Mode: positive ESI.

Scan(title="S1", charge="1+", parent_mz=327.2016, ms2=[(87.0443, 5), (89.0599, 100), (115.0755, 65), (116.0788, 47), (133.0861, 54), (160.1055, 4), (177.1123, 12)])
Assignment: Likely heptaethylene glycol, OCCOCCOCCOCCOCCOCCOCCO (C14H30O8, [M+H]+). tR 239 s.
Possible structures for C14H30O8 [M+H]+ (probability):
- heptaethylene glycol, OCCOCCOCCOCCOCCOCCOCCO 0.72
- none of these 0.28
Fragment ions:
- 115.0755 C6H11O2+
- 89.0599 C4H9O2+ (piece *CCOCCO)
- 87.0443 C4H7O2+

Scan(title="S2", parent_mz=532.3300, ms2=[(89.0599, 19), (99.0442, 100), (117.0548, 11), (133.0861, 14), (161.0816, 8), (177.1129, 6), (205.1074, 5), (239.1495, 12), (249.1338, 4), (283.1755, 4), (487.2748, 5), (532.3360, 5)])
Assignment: By mass alone: 117.0548 C5H9O3+, 99.0442 C5H7O2+, 89.0599 C4H9O2+. Possible markers: 89.0599 (polyethylene glycol unit). Tentative formulas, best first: C27H50NO7S+ (87% of fragment height). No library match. tR 262 s.

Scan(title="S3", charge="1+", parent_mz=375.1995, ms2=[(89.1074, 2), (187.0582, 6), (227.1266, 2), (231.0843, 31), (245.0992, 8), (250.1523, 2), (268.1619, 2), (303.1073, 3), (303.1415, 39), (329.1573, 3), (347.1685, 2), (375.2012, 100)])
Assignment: Tentative composition C16H32NaO8+. tR 287 s.
Fragment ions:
- 375.2012 C16H32NaO8+ (precursor)
- 347.1685 C14H28NaO8+
- 329.1573 C14H26NaO7+
- 303.1415 C12H24NaO7+
- 245.0992 C9H18NaO6+
- 231.0843 C8H16NaO6+
- 227.1266 C10H20NaO4+
- 187.0582 C6H12NaO5+

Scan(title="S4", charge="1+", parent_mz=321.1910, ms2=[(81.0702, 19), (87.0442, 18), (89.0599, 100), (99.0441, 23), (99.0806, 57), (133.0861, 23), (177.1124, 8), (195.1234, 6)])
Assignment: Tentative composition C15H29O7+. This ion alone may not settle the call. tR 291 s.
Fragment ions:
- 195.1234 C8H19O5+
- 99.0806 C6H11O+
- 99.0441 C5H7O2+
- 89.0599 C4H9O2+
- 87.0442 C4H7O2+
- 81.0702 C6H9+

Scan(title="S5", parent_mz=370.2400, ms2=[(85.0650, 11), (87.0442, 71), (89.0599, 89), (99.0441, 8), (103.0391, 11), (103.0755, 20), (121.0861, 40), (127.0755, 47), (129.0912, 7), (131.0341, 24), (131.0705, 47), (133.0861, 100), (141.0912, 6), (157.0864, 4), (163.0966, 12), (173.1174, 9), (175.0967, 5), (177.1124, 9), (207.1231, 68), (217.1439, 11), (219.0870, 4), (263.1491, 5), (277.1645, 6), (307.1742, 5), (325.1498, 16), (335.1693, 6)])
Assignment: By mass alone: 173.1174 C9H17O3+, 163.0966 C7H15O4+, 141.0912 C8H13O2+, 131.0705 C6H11O3+, 131.0341 C5H7O4+, 129.0912 C7H13O2+, 127.0755 C7H11O2+, 121.0861 C5H13O3+, 103.0755 C5H11O2+, 103.0391 C4H7O3+, 99.0441 C5H7O2+, 89.0599 C4H9O2+, 87.0442 C4H7O2+, 85.0650 C5H9O+. Possible markers: 89.0599 (polyethylene glycol unit). No formula scored well. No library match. tR 284 s.

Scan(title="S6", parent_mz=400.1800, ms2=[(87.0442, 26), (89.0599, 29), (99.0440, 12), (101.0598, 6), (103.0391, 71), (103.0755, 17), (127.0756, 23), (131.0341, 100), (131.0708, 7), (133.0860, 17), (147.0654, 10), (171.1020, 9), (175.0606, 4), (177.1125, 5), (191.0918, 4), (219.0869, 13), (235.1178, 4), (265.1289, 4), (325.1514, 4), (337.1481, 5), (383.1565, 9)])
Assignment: Tentative formulas, best first: C19H30NO6S+ (96% of fragment height). Under C19H30NO6S+: main product ions: 337.1481 C18H25O4S+, 235.1178 C10H19O6+, 219.0869 C9H15O6+, 191.0918 C8H15O5+, 175.0606 C7H11O5+, 171.1020 C9H15O3+, 147.0654 C6H11O4+, 131.0708 C6H11O3+, 131.0341 C5H7O4+, 127.0756 C7H11O2+, 103.0755 C5H11O2+, 103.0391 C4H7O3+, 101.0598 C5H9O2+, 99.0440 C5H7O2+, 89.0599 C4H9O2+, 87.0442 C4H7O2+. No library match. tR 252 s.

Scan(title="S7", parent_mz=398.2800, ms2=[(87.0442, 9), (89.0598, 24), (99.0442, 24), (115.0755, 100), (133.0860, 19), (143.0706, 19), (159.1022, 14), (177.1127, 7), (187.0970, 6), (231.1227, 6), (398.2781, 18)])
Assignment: By mass alone: 159.1022 C8H15O3+, 143.0706 C7H11O3+, 115.0755 C6H11O2+, 99.0442 C5H7O2+, 89.0598 C4H9O2+, 87.0442 C4H7O2+. Possible markers: 89.0598 (polyethylene glycol unit). No formula scored well. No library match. tR 260 s.

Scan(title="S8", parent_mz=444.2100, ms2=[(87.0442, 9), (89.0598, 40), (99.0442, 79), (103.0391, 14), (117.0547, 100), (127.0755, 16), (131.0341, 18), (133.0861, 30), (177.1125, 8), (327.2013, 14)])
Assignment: By mass alone: 131.0341 C5H7O4+, 127.0755 C7H11O2+, 117.0547 C5H9O3+, 103.0391 C4H7O3+, 99.0442 C5H7O2+, 89.0598 C4H9O2+, 87.0442 C4H7O2+. Possible markers: 89.0598 (polyethylene glycol unit). No formula scored well. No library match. tR 271 s.

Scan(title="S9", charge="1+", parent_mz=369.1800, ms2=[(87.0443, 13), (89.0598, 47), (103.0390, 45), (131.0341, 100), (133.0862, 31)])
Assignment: By mass alone: 131.0341 C5H7O4+, 103.0390 C4H7O3+, 89.0598 C4H9O2+, 87.0443 C4H7O2+. Possible markers: 89.0598 (polyethylene glycol unit). No formula scored well. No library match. tR 247 s.

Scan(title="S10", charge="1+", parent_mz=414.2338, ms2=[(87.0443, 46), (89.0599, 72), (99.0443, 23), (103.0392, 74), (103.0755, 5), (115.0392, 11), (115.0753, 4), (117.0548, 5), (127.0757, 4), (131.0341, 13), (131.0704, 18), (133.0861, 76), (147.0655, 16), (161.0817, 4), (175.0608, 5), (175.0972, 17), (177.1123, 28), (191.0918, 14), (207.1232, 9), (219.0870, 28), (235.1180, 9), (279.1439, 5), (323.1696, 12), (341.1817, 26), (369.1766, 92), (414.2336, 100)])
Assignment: Tentative composition C17H36NO10+. tR 245 s.
Fragment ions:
- 414.2336 C17H36NO10+ (precursor)
- 369.1766 C15H29O10+
- 341.1817 C14H29O9+
- 323.1696 C14H27O8+
- 279.1439 C12H23O7+
- 235.1180 C10H19O6+
- 219.0870 C9H15O6+
- 207.1232 C9H19O5+
- 191.0918 C8H15O5+
- 175.0972 C8H15O4+
- 175.0608 C7H11O5+
- 161.0817 C7H13O4+
- 147.0655 C6H11O4+
- 131.0704 C6H11O3+
- 131.0341 C5H7O4+
- 127.0757 C7H11O2+
- 117.0548 C5H9O3+
- 115.0753 C6H11O2+
- 115.0392 C5H7O3+
- 103.0755 C5H11O2+
- 103.0392 C4H7O3+
- 99.0443 C5H7O2+
- 89.0599 C4H9O2+
- 87.0443 C4H7O2+

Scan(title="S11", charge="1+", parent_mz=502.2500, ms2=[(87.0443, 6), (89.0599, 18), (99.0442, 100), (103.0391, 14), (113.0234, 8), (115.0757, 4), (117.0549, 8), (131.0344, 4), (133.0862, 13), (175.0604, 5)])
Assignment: Tentative composition C20H40NO13+. tR 296 s.
Fragment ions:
- 175.0604 C7H11O5+
- 131.0344 C5H7O4+
- 117.0549 C5H9O3+
- 115.0757 C6H11O2+
- 113.0234 C5H5O3+
- 103.0391 C4H7O3+
- 99.0442 C5H7O2+
- 89.0599 C4H9O2+
- 87.0443 C4H7O2+

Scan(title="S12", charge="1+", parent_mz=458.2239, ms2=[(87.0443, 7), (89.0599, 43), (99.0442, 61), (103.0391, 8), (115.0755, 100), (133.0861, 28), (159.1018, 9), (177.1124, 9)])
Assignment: Tentative composition C18H36NO12+. This ion alone may not settle the call. tR 286 s.
Fragment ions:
- 159.1018 C8H15O3+
- 115.0755 C6H11O2+
- 103.0391 C4H7O3+
- 99.0442 C5H7O2+
- 89.0599 C4H9O2+
- 87.0443 C4H7O2+

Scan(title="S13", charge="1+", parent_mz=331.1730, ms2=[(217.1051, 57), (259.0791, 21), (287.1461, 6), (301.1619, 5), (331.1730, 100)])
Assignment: Tentative composition C14H28NaO7+. tR 260 s.
Fragment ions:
- 331.1730 C14H28NaO7+ (precursor)
- 301.1619 C13H26NaO6+
- 287.1461 C12H24NaO6+
- 259.0791 C9H16NaO7+
- 217.1051 C8H18NaO5+

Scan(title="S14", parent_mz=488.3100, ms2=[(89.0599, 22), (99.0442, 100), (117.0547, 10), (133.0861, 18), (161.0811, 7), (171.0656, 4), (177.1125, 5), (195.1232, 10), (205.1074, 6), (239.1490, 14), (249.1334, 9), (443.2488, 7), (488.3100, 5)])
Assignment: By mass alone: 161.0811 C7H13O4+, 117.0547 C5H9O3+, 99.0442 C5H7O2+, 89.0599 C4H9O2+. Possible markers: 89.0599 (polyethylene glycol unit). Tentative formulas, best first: C23H48NNaO6P+ (95% of fragment height). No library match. tR 248 s.

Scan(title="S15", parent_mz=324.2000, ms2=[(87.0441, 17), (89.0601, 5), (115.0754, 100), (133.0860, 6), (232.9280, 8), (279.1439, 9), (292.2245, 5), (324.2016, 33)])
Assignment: By mass alone: 115.0754 C6H11O2+, 87.0441 C4H7O2+. Tentative formulas, best first: C18H30NO2S+ (61% of fragment height). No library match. tR 226 s.

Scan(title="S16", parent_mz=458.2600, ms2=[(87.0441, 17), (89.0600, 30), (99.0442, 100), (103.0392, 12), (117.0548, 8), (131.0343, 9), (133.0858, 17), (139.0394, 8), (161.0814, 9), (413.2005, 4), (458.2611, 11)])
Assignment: Tentative composition C19H40NO11+. The call may need more than this one scan. tR 236 s.
Possible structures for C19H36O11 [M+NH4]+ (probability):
- O=C(O)CCCC(=O)OCCOCCOCCOCCOCCOCCOCCO (in silico) 0.10
- none of these 0.90
Fragment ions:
- 458.2611 C19H40NO11+ (precursor)
- 413.2005 C17H33O11+
- 161.0814 C7H13O4+
- 139.0394 C7H7O3+
- 131.0343 C5H7O4+
- 117.0548 C5H9O3+
- 103.0392 C4H7O3+
- 99.0442 C5H7O2+
- 89.0600 C4H9O2+
- 87.0441 C4H7O2+

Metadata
Source given for the study: environmental samples
MS platform: Q Exactive
This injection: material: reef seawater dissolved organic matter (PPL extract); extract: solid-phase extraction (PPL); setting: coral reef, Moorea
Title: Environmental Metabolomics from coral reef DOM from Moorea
